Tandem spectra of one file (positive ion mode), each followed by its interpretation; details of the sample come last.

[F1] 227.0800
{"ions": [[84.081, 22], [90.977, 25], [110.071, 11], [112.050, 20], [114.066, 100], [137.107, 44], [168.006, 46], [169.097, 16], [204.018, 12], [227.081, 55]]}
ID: Precursor loses C3H9N to 168.006. By mass alone: 84.081 C5H10N+. Often a marker: 84.081 (lysine or pipecolate immonium); isomers are possible. Formula: undetermined. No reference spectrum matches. tR 17 s.

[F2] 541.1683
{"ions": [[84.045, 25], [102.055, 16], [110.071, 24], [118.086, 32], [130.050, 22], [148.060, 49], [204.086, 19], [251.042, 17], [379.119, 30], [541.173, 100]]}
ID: By mass alone: 130.050 C5H8NO3+, 118.086 C5H12NO2+, 102.055 C4H8NO2+, 84.045 C4H6NO+. Often a marker: 84.045 (glutamate or glutamine fragment); isomers are possible. Formula: undetermined. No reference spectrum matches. tR 19 s.

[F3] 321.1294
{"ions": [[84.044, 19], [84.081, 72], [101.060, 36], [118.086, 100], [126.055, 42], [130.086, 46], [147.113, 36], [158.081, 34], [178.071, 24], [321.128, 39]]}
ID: Likely formula C12H20N2O8 ([M+H]+, ion C12H21N2O8+). tR 20 s.
Peak formulas, by exact mass: 84.044: C4H6NO+; 84.081: C5H10N+; 101.060: C5H9O2+; 118.086: C5H12NO2+; 126.055: C6H8NO2+; 130.086: C6H12NO2+; 147.113: C6H15N2O2+; 158.081: C7H12NO3+; 178.071: C6H12NO5+; 321.128: precursor

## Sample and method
Sample origin: Mus musculus
MS platform: Q Exactive
Preparation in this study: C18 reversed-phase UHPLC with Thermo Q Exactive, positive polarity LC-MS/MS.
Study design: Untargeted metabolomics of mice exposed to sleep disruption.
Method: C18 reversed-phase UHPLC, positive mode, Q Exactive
Treatment: sleep disruption (group not specified)
Strain: C57BL/6N
Study: ONR MouseStudy
